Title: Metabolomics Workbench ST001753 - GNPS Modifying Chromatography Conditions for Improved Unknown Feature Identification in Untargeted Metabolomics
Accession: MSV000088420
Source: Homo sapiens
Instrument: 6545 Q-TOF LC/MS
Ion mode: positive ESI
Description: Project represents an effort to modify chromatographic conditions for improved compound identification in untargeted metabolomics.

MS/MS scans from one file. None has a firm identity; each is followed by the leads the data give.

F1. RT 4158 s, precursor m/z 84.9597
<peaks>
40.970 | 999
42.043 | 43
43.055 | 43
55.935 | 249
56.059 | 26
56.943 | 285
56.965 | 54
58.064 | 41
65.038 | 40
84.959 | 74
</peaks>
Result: Likely inorganic or metal-containing ion. Estimated probability 0.80.

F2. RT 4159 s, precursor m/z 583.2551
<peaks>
104.106 | 40 (C5H14NO+)
195.092 | 15 (C13H11N2+)
248.028 | 19 (C10H6N3O5+)
253.131 | 15 (C16H17N2O+)
279.114 | 14 (C17H15N2O2+)
297.122 | 307 (C17H17N2O3+)
298.119 | 21 (C16H16N3O3+)
299.137 | 48 (C17H19N2O3+)
407.305 | 21
460.189 | 20
484.221 | 15 (C29H30N3O4+ (C4H5NO2 lost))
516.304 | 43
555.251 | 14
583.253 | 999 (C33H35N4O6+ (precursor))
</peaks>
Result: Likely formula C33H34N4O6 ([M+H]+, ion C33H35N4O6+). Estimated probability 0.74.

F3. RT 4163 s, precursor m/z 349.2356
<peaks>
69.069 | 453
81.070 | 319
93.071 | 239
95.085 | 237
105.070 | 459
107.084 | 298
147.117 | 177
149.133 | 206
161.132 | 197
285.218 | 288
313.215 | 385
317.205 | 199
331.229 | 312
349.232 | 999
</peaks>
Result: Mass differences fit 2 H2O to 313.215, CH2O2 + H2O to 285.218. Small ions: 149.133 C11H17+, 147.117 C11H15+, 105.070 C8H9+, 95.085 C7H11+, 93.071 C7H9+, 81.070 C6H9+, 69.069 C5H9+. Candidate ion formulas, none certain: C19H34NaO4+ (score 0.08, explains 73%).

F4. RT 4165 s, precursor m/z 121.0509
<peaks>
43.030 | 17
52.019 | 29 (C3H2N+ (C2H3N3 lost))
53.013 | 18
55.055 | 33
64.976 | 21
65.038 | 33
67.029 | 147 (C3H3N2+ (C2H2N2 lost))
67.053 | 22
77.013 | 20
77.038 | 246
79.055 | 45
91.053 | 25
94.040 | 608 (C4H4N3+ (HCN lost))
121.050 | 999 (C5H5N4+ (precursor))
</peaks>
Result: [M+H]+ of C5H4N4, probably Purine, c1ncc2nc[nH]c2n1. Estimated probability 0.83.
Ranked candidates for C5H4N4 [M+H]+: Purine, c1ncc2nc[nH]c2n1 83% | none of these 17%

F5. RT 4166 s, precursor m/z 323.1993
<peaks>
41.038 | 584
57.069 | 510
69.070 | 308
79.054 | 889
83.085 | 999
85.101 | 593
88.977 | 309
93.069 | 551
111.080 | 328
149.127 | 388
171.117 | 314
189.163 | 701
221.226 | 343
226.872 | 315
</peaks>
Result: Small ions: 171.117 C13H15+, 149.127 C6H17N2O2+, 85.101 C6H13+, 83.085 C6H11+, 79.054 C6H7+, 69.070 C5H9+, 57.069 C4H9+, 41.038 C3H5+.

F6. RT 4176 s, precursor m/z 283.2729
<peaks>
43.019 | 162 (C2H3O+)
57.069 | 600 (C4H9+)
59.071 | 144
61.039 | 163
69.044 | 145 (C3H5N2+)
71.085 | 472 (C5H11+)
83.085 | 766 (C6H11+)
85.102 | 146 (C6H13+)
100.111 | 597 (C6H14N+)
109.100 | 143 (C8H13+)
135.081 | 171 (C9H11O+)
158.189 | 744
201.194 | 999
283.272 | 668 (C17H35N2O+ (precursor))
</peaks>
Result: The ion is C17H35N2O+. Estimated probability 1.00.

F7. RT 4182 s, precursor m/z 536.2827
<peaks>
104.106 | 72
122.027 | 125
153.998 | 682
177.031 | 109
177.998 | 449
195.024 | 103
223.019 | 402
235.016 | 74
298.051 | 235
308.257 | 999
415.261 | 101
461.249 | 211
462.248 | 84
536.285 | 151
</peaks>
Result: Mass differences fit C2H5NO2 to 461.249. Small ions: 104.106 C5H14NO+.

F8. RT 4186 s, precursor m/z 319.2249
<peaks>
43.054 | 416 (C3H7+)
57.070 | 331 (C4H9+)
67.055 | 363 (C5H7+)
79.055 | 299 (C6H7+)
81.070 | 316 (C6H9+)
87.044 | 999 (C4H7O2+)
93.069 | 447 (C7H9+)
97.064 | 598 (C6H9O+)
115.039 | 356 (C5H7O3+)
119.085 | 483 (C9H11+)
123.080 | 330 (C8H11O+)
133.101 | 325 (C10H13+)
149.095 | 504 (C10H13O+)
189.162 | 648 (C14H21+)
</peaks>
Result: Likely formula C20H30O3 ([M+H]+, ion C20H31O3+). Estimated probability 0.73.

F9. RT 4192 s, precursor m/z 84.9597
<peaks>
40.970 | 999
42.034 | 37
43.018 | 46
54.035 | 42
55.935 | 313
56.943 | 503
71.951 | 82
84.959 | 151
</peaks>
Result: Likely inorganic or metal-containing ion. Estimated probability 0.80.

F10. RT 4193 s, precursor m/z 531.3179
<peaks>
67.054 | 24
86.096 | 140 (C5H12N+)
104.107 | 224 (C5H14NO+)
146.981 | 224
184.071 | 77
206.054 | 999 (C5H14NNaO4P+)
240.094 | 45
241.102 | 25
337.274 | 40
348.248 | 130 (C19H35NNaO3+)
472.242 | 105 (C21H40NNaO7P+ (C3H9N lost))
473.203 | 29
502.330 | 45
531.320 | 149 (C24H49N2NaO7P+ (precursor))
</peaks>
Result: Tentatively CCCCCCCCCCCCCCCC(=O)NC(COP(=O)([O-])OCC[N+](C)(C)C)C(=O)O or a related isomer (C24H49N2O7P, [M+Na]+). Estimated probability 0.62.
Ranked candidates for C24H49N2O7P [M+Na]+: CCCCCCCCCCCCCCCC(=O)NC(COP(=O)([O-])OCC[N+](C)(C)C)C(=O)O 62% | none of these 38%

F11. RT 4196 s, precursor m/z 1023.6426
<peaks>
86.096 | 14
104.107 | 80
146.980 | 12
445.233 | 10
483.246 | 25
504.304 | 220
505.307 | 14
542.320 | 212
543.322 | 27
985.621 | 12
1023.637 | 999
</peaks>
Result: Small ions: 104.107 C5H14NO+, 86.096 C5H12N+. Possible markers: 104.107 (choline).

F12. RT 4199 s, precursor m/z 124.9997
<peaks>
45.034 | 999 (C2H5O+ (HPO3 lost))
62.964 | 54
80.974 | 679 (H2O3P+ (C2H4O lost))
98.984 | 954 (H4O4P+ (C2H2 lost))
124.998 | 76 (C2H6O4P+ (precursor))
</peaks>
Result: Likely formula C2H5O4P ([M+H]+, ion C2H6O4P+). Estimated probability 0.74.
Ranked candidates: O=P1(O)OCCO1 as [M+H]+ 39% | 2-Hydroxyethyl phosphate, O=P(O)(O)OCCO as [M+H-H2O]+ 8% | none of these 53%

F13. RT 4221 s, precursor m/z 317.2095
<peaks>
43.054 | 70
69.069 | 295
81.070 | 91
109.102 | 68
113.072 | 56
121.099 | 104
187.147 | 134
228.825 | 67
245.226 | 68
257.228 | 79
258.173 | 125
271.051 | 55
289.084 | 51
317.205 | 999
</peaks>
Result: Small ions: 109.102 C8H13+, 81.070 C6H9+, 69.069 C5H9+, 43.054 C3H7+.

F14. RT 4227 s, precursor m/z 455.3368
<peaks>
69.070 | 769 (C5H9+)
83.086 | 683 (C6H11+)
95.085 | 845 (C7H11+)
125.061 | 516 (C7H9O2+)
133.100 | 541 (C10H13+)
151.112 | 460 (C10H15O+)
251.200 | 575 (C16H27O2+)
259.202 | 416
263.233 | 578
277.214 | 706 (C18H29O2+)
279.231 | 559 (C18H31O2+)
287.198 | 869
305.210 | 999
401.305 | 976 (C26H41O3+ (3 H2O lost))
</peaks>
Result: Tentative composition C26H47O6+. This ion alone may not settle the call. Estimated probability 0.72.

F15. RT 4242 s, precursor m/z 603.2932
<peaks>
123.117 | 129 (C9H15+)
155.009 | 920 (C3H8O5P+)
187.147 | 104 (C14H19+)
189.162 | 194 (C14H21+)
203.179 | 375 (C15H23+)
245.224 | 189 (C18H29+)
259.242 | 101 (C19H31+)
269.224 | 932 (C20H29+)
287.234 | 999 (C20H31O+)
299.048 | 91
317.061 | 179
361.273 | 649 (C23H37O3+)
441.240 | 164 (C23H38O6P+)
603.291 | 131 (C29H48O11P+ (precursor))
</peaks>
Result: Tentative composition C29H48O11P+. Estimated probability 0.73.
